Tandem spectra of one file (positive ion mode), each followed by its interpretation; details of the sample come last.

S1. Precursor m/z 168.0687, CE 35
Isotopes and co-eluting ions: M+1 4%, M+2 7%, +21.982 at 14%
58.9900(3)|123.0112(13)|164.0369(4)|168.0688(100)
Best ion formula, uncertain: C5H14NO3S+. RT 1.1 min.
Assigned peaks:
  m/z 123.0112 C3H7O3S+ (loss of C2H7N)
  m/z 168.0688 C5H14NO3S+ precursor

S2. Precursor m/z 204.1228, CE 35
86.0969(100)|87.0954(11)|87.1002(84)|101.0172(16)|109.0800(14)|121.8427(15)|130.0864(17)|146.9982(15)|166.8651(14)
Best ion formula, uncertain: C9H18NO4+. Some main peaks are unassigned, so the spectrum may be mixed. The spectrum may be mixed. RT 2.2 min.

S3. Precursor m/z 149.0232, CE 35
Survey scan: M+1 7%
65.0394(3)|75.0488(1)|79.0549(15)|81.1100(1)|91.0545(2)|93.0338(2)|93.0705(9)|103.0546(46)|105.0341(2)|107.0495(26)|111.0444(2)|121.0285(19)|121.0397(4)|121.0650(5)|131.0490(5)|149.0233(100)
The ion is C8H5O3+. RT 4.0 min.

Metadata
Organism: Mus musculus
Mass spectrometer: Thermo Q Exactive Orbitrap
Preparation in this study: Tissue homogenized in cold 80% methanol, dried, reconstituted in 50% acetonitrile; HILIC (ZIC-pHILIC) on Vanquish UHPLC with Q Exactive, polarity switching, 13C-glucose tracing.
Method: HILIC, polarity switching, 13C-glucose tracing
Material: placenta
Genotype: wild type
Sample: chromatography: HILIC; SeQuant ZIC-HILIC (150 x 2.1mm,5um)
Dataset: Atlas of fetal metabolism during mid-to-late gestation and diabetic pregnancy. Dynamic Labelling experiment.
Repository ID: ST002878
